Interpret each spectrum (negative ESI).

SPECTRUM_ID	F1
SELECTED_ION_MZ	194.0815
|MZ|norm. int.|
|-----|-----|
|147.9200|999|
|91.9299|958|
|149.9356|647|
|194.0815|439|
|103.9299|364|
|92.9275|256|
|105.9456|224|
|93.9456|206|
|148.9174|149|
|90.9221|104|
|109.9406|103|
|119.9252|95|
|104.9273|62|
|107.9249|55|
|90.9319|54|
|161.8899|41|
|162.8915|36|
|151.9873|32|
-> Reads as inorganic or metal-containing ion. Estimated probability 0.80. The spectrum may be mixed. Observed at 21.1 min. CE 21.5.

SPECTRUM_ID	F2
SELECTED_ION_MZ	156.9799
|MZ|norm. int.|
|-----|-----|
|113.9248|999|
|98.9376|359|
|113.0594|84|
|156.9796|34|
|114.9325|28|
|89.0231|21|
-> Reads as inorganic or metal-containing ion. Estimated probability 0.80. Observed at 21.1 min. CE 21.5.

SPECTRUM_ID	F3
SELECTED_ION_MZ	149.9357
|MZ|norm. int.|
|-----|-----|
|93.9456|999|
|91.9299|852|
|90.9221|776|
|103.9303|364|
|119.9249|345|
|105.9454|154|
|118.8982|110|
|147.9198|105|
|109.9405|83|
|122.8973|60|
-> Reads as inorganic or metal-containing ion. Estimated probability 0.80. Observed at 21.2 min. CE 21.5.

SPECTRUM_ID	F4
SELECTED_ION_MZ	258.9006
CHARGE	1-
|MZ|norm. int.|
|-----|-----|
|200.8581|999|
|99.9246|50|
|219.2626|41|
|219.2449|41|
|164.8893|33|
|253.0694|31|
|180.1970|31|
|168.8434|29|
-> Reads as inorganic or metal-containing ion. This scan alone may not settle the call. Estimated probability 0.78. Observed at 21.0 min. CE 21.5.

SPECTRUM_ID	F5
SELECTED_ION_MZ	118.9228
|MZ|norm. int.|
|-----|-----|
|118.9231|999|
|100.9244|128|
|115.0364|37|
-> Reads as inorganic or metal-containing ion. This scan alone may not settle the call. Estimated probability 0.78. The spectrum may be mixed. Observed at 21.0 min. CE 21.5.

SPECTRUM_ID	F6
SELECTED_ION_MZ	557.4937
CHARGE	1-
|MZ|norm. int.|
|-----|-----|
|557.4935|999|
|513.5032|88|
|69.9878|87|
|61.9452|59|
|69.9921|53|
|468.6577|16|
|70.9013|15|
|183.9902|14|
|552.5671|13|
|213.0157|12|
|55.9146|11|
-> Tentative composition C37H65O3-. Observed at 21.0 min. CE 21.5.

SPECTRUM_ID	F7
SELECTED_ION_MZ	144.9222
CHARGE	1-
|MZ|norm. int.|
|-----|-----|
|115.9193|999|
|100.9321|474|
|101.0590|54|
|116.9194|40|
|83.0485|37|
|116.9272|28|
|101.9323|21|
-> Reads as inorganic or metal-containing ion. Estimated probability 0.80. Observed at 21.1 min. CE 21.5.

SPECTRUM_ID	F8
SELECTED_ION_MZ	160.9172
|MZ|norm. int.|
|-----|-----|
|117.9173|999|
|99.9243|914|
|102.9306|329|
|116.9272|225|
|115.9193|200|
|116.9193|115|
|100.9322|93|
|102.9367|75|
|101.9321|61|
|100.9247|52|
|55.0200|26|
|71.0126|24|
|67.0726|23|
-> Reads as inorganic or metal-containing ion. Estimated probability 0.80. The spectrum may be mixed. Observed at 21.1 min. CE 21.5.

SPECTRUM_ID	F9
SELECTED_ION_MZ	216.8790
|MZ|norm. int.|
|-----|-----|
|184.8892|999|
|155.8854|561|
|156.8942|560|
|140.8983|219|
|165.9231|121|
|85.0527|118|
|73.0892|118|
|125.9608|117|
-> Reads as inorganic or metal-containing ion. Estimated probability 0.80. Observed at 21.0 min. CE 21.5.

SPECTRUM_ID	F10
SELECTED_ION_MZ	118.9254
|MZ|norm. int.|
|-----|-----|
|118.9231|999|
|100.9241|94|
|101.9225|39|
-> Reads as inorganic or metal-containing ion. This scan alone may not settle the call. Estimated probability 0.78. The spectrum may be mixed. Observed at 21.1 min. CE 21.5.

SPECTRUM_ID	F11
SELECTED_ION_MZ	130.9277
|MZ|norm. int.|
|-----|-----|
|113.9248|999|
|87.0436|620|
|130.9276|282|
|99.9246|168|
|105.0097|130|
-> Reads as inorganic or metal-containing ion. Estimated probability 0.80. The spectrum may be mixed. Observed at 21.0 min. CE 21.5.

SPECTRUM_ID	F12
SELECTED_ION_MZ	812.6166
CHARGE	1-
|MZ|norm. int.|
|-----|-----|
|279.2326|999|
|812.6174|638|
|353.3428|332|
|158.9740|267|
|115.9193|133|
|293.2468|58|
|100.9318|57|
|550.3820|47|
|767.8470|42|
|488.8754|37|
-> Ion formula C46H87NO8P-; adduct and structure open. Likely class: Glycerophospholipids. This scan alone may not settle the call. Estimated probability 0.97. Observed at 21.1 min. CE 21.5.
Peak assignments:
m/z 812.6174 C46H87NO8P- precursor
m/z 353.3428 C23H45O2-
m/z 279.2326 C18H31O2-

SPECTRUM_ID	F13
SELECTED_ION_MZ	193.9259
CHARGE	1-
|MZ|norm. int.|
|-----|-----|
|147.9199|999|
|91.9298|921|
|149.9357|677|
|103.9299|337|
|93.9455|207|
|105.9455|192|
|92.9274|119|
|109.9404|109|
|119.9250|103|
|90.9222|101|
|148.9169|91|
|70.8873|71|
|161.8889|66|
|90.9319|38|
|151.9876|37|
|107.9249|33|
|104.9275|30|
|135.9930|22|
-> Reads as inorganic or metal-containing ion. Estimated probability 0.80. Observed at 21.1 min. CE 21.5.

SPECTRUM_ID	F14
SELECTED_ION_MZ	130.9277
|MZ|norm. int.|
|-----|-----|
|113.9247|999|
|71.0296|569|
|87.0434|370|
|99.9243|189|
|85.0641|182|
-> Reads as inorganic or metal-containing ion. Estimated probability 0.80. The spectrum may be mixed. Observed at 21.2 min. CE 21.5.

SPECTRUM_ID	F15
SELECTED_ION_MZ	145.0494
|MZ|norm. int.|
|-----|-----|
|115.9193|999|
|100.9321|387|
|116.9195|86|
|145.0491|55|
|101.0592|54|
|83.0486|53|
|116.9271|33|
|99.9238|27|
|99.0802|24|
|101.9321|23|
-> Reads as inorganic or metal-containing ion. Estimated probability 0.80. The spectrum may be mixed. Observed at 21.0 min. CE 21.5.

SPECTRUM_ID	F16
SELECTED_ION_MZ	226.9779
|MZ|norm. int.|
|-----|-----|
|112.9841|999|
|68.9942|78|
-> Reads as inorganic or metal-containing ion. Estimated probability 0.65. Observed at 21.0 min. CE 21.5.

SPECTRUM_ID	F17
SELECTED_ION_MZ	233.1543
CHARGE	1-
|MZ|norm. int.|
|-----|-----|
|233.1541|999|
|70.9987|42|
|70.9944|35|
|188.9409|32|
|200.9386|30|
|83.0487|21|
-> Reads as inorganic or metal-containing ion. This scan alone may not settle the call. Estimated probability 0.78. Observed at 21.0 min. CE 21.5.

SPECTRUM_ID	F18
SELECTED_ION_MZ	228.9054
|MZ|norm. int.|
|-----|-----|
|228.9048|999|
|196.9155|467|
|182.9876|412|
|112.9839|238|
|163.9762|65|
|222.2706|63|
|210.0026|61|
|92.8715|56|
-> Reads as inorganic or metal-containing ion. Estimated probability 0.80. The spectrum may be mixed. Observed at 21.1 min. CE 21.5.

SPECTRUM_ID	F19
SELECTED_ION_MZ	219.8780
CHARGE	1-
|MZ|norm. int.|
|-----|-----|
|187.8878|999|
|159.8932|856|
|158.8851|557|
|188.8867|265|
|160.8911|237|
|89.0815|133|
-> Reads as inorganic or metal-containing ion. Estimated probability 0.80. Observed at 21.0 min. CE 21.5.

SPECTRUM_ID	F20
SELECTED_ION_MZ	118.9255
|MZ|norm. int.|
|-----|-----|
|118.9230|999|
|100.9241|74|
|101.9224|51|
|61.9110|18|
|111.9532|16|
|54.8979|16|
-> Reads as inorganic or metal-containing ion. Estimated probability 0.65. The spectrum may be mixed. Observed at 21.2 min. CE 21.5.

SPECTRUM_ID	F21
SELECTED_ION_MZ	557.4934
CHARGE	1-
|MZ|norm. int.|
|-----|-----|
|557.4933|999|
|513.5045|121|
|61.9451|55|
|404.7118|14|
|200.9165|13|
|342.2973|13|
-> Tentative composition C37H65O3-. Estimated probability 0.82. Observed at 21.2 min. CE 21.5.
Peak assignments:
m/z 557.4933 C37H65O3- precursor
m/z 513.5045 C36H65O- (CO2 lost)

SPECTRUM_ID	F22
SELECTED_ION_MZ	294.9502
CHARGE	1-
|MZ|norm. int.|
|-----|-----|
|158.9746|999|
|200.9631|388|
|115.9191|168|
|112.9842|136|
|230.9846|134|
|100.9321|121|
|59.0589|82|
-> Reads as inorganic or metal-containing ion. Estimated probability 0.80. Observed at 21.1 min. CE 21.5.

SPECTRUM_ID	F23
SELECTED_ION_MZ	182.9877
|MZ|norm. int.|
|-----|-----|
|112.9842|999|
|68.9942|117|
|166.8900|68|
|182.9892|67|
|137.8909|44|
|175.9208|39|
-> Reads as inorganic or metal-containing ion. This scan alone may not settle the call. Estimated probability 0.78. Observed at 21.1 min. CE 21.5.

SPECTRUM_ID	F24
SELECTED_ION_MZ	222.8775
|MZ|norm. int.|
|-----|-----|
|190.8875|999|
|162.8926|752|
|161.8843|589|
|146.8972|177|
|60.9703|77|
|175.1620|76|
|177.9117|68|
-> Reads as inorganic or metal-containing ion. Estimated probability 0.80. Observed at 21.0 min. CE 21.5.

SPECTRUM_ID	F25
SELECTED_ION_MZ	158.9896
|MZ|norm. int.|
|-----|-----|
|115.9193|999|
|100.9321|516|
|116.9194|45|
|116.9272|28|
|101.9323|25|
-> Reads as inorganic or metal-containing ion. Estimated probability 0.80. The spectrum may be mixed. Observed at 21.0 min. CE 21.5.

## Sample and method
Species: Solanum lycopersicum
Instrument: Thermo Q Exactive Plus Orbitrap
Method: C30 reversed phase, negative mode
Extract: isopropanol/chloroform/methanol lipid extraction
Material: roots
Strain: Moneymaker
Treatment: hypoxia (48 h waterlogging)
Sample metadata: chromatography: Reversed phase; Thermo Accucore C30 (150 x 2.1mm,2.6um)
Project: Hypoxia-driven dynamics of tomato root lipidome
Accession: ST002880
